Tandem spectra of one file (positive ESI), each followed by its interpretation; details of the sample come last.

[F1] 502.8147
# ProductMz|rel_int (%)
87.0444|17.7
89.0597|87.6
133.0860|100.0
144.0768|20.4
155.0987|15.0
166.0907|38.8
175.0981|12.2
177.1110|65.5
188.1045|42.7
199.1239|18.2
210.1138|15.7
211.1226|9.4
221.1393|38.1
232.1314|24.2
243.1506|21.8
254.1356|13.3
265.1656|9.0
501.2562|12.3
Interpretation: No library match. No formula scored well. Low-mass fragments fit 144.0768 C5H10N3O2+, 133.0860 C6H13O3+, 89.0597 C4H9O2+, 87.0444 C4H7O2+. Often a marker: 133.0860 (polyethylene glycol unit), 89.0597 (polyethylene glycol unit); isomers are possible. Elutes at 3.3 min.

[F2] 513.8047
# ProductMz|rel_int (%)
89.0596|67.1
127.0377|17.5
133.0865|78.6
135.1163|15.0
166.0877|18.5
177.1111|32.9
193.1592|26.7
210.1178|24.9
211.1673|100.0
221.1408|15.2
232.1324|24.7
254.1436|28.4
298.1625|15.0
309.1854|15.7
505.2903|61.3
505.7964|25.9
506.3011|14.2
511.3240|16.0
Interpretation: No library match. No formula scored well. Low-mass fragments fit 135.1163 C10H15+, 133.0865 C6H13O3+, 89.0596 C4H9O2+. Often a marker: 133.0865 (polyethylene glycol unit), 89.0596 (polyethylene glycol unit); isomers are possible. Elutes at 3.3 min.

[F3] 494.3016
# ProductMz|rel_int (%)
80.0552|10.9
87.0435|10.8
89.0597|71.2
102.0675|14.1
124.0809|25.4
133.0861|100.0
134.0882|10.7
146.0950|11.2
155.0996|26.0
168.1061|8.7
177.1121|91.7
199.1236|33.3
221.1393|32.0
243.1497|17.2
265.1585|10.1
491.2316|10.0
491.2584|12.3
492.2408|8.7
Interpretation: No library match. No formula scored well. Low-mass fragments fit 133.0861 C6H13O3+, 89.0597 C4H9O2+, 87.0435 C4H7O2+. Often a marker: 133.0861 (polyethylene glycol unit), 89.0597 (polyethylene glycol unit); isomers are possible. Elutes at 3.3 min.

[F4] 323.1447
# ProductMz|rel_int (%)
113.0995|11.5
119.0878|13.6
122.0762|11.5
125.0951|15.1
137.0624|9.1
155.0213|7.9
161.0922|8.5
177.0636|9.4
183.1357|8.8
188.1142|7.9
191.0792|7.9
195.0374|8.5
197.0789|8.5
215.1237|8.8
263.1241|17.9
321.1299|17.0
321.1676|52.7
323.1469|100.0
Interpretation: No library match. No formula scored well. Mass differences fit C2H4O2 to 263.1241, C6H10O5 to 161.0922. Low-mass fragments fit 161.0922 C6H13N2O3+. Elutes at 3.3 min.

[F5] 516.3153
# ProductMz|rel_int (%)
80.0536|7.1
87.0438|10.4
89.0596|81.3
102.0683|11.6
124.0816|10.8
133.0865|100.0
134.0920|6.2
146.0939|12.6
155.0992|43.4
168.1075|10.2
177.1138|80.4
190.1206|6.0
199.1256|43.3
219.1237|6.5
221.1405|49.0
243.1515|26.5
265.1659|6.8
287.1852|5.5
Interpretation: Best ion formula, uncertain: C26H46NO9+. A better scan would help confirm this. Elutes at 3.3 min.
Peak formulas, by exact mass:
  m/z 87.0438 C4H7O2+
  m/z 89.0596 C4H9O2+
  m/z 133.0865 C6H13O3+
  m/z 221.1405 C13H19NO2+•
  m/z 287.1852 C15H27O5+

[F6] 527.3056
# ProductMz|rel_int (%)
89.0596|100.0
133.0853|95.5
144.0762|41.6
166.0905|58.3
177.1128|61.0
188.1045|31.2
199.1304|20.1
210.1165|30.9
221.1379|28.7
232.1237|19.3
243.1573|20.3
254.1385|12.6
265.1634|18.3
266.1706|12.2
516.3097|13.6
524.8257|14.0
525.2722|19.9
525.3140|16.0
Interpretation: Best ion formula, uncertain: C24H47O12+. A better scan would help confirm this. Elutes at 3.3 min.
Peak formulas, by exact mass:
  m/z 89.0596 C4H9O2+
  m/z 133.0853 C6H13O3+
  m/z 221.1379 C10H21O5+
  m/z 232.1237 C18H16+•
  m/z 265.1634 C12H25O6+

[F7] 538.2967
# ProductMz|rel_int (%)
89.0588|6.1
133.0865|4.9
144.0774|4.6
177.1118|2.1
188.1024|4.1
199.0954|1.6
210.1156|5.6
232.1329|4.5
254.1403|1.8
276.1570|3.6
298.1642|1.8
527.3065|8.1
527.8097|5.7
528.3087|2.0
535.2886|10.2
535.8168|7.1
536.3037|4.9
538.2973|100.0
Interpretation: Best ion formula, uncertain: C26H45NNaO9+. This ion alone may not settle the call. Elutes at 3.3 min.

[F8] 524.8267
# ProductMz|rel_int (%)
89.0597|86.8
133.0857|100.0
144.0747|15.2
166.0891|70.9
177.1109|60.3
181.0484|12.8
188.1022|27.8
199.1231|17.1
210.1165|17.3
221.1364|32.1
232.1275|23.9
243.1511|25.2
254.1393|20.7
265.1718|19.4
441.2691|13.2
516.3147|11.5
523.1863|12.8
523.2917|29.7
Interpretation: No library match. No formula scored well. Low-mass fragments fit 133.0857 C6H13O3+, 89.0597 C4H9O2+. Often a marker: 133.0857 (polyethylene glycol unit), 89.0597 (polyethylene glycol unit); isomers are possible. Elutes at 3.3 min.

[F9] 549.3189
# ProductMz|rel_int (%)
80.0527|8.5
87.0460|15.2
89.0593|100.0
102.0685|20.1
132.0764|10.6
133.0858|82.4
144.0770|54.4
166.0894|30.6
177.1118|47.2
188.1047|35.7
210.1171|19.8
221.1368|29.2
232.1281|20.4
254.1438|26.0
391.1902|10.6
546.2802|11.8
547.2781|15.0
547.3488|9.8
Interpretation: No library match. No formula scored well. Low-mass fragments fit 133.0858 C6H13O3+, 89.0593 C4H9O2+. Often a marker: 133.0858 (polyethylene glycol unit), 89.0593 (polyethylene glycol unit); isomers are possible. Elutes at 3.4 min.

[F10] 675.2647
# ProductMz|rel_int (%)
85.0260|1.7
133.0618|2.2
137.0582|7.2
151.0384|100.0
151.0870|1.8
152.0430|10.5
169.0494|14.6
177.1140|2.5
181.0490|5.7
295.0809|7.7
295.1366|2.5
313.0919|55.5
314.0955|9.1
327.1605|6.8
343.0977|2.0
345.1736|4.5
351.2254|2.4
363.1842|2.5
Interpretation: Tentatively COc1cc(CC(CO)C(CO)Cc2ccc(OC3OC(COC(=O)c4ccc(O)c(OC)c4)C(O)C(O)C3O)c(OC)c2)ccc1O or a related isomer (C34H42O14, [M+H]+). Elutes at 3.4 min.
Peak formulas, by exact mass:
  m/z 151.0384 C8H7O3+
  m/z 169.0494 C8H9O4+
  m/z 181.0490 C9H9O4+
  m/z 295.0809 C14H15O7+
  m/z 313.0919 C14H17O8+
  m/z 327.1605 C20H23O4+
Candidates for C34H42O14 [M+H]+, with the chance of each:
  COc1cc(CC(CO)C(CO)Cc2ccc(OC3OC(COC(=O)c4ccc(O)c(OC)c4)C(O)C(O)C3O)c(OC)c2)ccc1O, p=0.41
  other, p=0.59

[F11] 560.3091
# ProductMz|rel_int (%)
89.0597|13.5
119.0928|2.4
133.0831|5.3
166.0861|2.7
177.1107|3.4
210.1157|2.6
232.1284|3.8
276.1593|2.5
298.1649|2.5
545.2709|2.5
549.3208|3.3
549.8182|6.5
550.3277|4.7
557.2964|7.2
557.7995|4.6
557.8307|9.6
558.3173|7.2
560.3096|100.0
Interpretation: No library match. No formula scored well. Low-mass fragments fit 89.0597 C4H9O2+. Often a marker: 89.0597 (polyethylene glycol unit); isomers are possible. Elutes at 3.4 min.

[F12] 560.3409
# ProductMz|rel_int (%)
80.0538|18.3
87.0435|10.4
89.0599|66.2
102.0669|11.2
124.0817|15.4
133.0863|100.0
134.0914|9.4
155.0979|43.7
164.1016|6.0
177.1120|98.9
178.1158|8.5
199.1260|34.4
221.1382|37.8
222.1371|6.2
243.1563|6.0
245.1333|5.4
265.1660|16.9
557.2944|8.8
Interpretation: Best ion formula, uncertain: C28H50NO10+. A better scan would help confirm this. Elutes at 3.4 min.
Peak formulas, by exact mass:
  m/z 87.0435 C4H7O2+
  m/z 89.0599 C4H9O2+
  m/z 133.0863 C6H13O3+
  m/z 221.1382 C10H21O5+
  m/z 245.1333 C19H17+
  m/z 265.1660 C15H23NO3+•

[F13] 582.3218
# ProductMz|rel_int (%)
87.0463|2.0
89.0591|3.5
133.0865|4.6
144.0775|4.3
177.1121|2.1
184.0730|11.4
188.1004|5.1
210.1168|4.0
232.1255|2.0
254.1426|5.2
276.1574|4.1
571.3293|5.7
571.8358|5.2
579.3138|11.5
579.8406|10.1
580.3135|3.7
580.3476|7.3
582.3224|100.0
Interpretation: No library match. No formula scored well. Low-mass fragments fit 133.0865 C6H13O3+, 89.0591 C4H9O2+. Often a marker: 133.0865 (polyethylene glycol unit), 89.0591 (polyethylene glycol unit); isomers are possible. Elutes at 3.4 min.

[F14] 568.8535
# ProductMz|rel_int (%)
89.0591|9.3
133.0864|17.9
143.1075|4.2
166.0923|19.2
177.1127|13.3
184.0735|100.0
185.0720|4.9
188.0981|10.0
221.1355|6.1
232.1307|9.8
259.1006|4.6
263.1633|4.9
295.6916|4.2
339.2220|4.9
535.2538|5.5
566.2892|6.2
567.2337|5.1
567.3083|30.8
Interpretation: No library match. No formula scored well. Low-mass fragments fit 133.0864 C6H13O3+, 89.0591 C4H9O2+. Often a marker: 133.0864 (polyethylene glycol unit); isomers are possible. Elutes at 3.4 min.

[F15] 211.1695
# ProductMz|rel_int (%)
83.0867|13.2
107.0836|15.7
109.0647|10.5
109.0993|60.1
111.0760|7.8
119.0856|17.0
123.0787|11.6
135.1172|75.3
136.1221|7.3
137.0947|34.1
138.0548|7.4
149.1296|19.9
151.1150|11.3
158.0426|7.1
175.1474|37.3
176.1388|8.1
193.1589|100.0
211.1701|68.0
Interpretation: Likely formula C13H22O2 ([M+H]+, ion C13H23O2+). A better scan would help confirm this. Elutes at 3.4 min.
Peak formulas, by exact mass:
  m/z 109.0647 C7H9O+
  m/z 135.1172 C10H15+
  m/z 175.1474 C13H19+
  m/z 193.1589 C13H21O+
  m/z 211.1701 precursor

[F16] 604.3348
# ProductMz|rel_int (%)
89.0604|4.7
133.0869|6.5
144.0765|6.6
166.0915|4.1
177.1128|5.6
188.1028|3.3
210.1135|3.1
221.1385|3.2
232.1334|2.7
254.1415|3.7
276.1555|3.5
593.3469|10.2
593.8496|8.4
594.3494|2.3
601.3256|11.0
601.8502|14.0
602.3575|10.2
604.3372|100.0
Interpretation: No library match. No formula scored well. Low-mass fragments fit 144.0765 C5H10N3O2+, 89.0604 C4H9O2+. Often a marker: 89.0604 (polyethylene glycol unit); isomers are possible. Elutes at 3.4 min.

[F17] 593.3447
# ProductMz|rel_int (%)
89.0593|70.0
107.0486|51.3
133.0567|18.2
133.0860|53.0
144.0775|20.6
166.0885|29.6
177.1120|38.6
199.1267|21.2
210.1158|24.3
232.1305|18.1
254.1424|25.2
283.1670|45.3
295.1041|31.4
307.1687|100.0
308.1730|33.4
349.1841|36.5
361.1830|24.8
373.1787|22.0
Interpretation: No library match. No formula scored well. Low-mass fragments fit 133.0860 C6H13O3+, 89.0593 C4H9O2+. Often a marker: 133.0860 (polyethylene glycol unit), 89.0593 (polyethylene glycol unit); isomers are possible. Elutes at 3.4 min.

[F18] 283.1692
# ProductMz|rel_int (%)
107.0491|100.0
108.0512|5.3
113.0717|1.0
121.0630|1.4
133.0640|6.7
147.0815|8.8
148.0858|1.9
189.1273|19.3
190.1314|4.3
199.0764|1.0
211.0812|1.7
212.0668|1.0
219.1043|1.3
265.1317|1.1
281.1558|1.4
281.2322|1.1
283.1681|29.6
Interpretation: Likely formula C19H22O2 ([M+H]+, ion C19H23O2+). A better scan would help confirm this. Elutes at 3.5 min.
Peak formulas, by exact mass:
  m/z 107.0491 C7H7O+
  m/z 133.0640 C9H9O+
  m/z 189.1273 C13H17O+
  m/z 283.1681 precursor

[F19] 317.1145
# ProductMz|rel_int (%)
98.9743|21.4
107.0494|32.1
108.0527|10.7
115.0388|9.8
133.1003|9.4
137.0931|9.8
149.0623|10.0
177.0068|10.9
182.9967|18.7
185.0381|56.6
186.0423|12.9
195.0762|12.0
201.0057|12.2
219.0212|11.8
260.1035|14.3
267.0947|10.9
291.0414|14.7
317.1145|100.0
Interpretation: Composition C19H18NaO3+; not identified further. This ion alone may not settle the call. Some main peaks are unassigned, so the spectrum may be mixed. Elutes at 3.5 min.

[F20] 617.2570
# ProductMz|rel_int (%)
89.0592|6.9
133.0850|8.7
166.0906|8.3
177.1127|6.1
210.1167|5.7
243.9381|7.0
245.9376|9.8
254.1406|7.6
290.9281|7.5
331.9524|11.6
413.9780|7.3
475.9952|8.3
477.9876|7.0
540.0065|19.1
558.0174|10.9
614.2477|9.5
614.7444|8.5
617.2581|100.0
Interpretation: Best ion formula, uncertain: C30H42NaO12+. A better scan would help confirm this. Elutes at 3.5 min.

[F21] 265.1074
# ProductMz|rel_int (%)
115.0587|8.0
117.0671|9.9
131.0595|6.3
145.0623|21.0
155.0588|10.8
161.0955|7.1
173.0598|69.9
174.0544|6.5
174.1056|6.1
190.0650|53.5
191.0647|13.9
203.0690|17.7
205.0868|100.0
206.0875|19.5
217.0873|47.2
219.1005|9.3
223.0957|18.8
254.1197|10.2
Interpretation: Composition C14H17O5+; not identified further. A better scan would help confirm this. Elutes at 3.5 min.

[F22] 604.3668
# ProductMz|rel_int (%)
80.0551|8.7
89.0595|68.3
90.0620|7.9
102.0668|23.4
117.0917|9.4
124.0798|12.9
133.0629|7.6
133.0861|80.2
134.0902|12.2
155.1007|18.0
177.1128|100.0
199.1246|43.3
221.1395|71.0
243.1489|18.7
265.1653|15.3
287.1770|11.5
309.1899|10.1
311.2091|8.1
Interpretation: Best ion formula, uncertain: C30H54NO11+. A better scan would help confirm this. Elutes at 3.5 min.
Peak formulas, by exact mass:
  m/z 89.0595 C4H9O2+
  m/z 117.0917 C6H13O2+
  m/z 133.0861 C6H13O3+
  m/z 265.1653 C12H25O6+
  m/z 309.1899 C14H29O7+

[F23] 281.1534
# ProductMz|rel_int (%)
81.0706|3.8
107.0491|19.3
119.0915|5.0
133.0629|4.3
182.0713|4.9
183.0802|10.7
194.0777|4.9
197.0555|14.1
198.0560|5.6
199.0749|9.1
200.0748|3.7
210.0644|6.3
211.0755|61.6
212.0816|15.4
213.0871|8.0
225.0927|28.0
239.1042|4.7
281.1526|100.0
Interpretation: Composition C19H21O2+; not identified further. A better scan would help confirm this. Elutes at 3.5 min.
Peak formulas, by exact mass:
  m/z 81.0706 C6H9+
  m/z 107.0491 C7H7O+
  m/z 183.0802 C13H11O+
  m/z 199.0749 C13H11O2+
  m/z 211.0755 C14H11O2+
  m/z 281.1526 precursor
Candidates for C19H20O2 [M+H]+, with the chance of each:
  4-O-Methylhonokiol, C=CCc1ccc(O)c(-c2ccc(OC)c(CC=C)c2)c1, p=0.38
  [1,1'-Biphenyl]-4-ol, 2'-methoxy-3,5'-di-2-propenyl-, C=CCc1ccc(OC)c(-c2ccc(O)c(CC=C)c2)c1, p=0.04
  2-(2-methoxy-5-prop-2-enylphenyl)-4-prop-2-enylphenol, C=CCc1ccc(O)c(-c2cc(CC=C)ccc2OC)c1, p=0.04
  other, p=0.54

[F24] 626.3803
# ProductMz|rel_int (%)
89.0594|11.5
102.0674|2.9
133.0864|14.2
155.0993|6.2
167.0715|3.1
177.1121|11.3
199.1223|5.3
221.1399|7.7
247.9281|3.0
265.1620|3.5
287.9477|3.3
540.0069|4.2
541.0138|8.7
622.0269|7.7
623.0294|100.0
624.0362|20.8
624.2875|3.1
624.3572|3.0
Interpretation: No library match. No formula scored well. Low-mass fragments fit 133.0864 C6H13O3+, 89.0594 C4H9O2+. Elutes at 3.5 min.

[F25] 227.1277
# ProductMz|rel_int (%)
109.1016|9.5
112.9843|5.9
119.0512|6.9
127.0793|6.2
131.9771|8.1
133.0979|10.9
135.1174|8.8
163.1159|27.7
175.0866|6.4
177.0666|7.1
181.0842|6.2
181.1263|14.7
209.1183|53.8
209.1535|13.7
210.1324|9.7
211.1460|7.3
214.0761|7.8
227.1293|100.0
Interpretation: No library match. No formula scored well. Mass differences fit H2O to 209.1183. Low-mass fragments fit 135.1174 C10H15+, 109.1016 C8H13+. Elutes at 3.5 min.
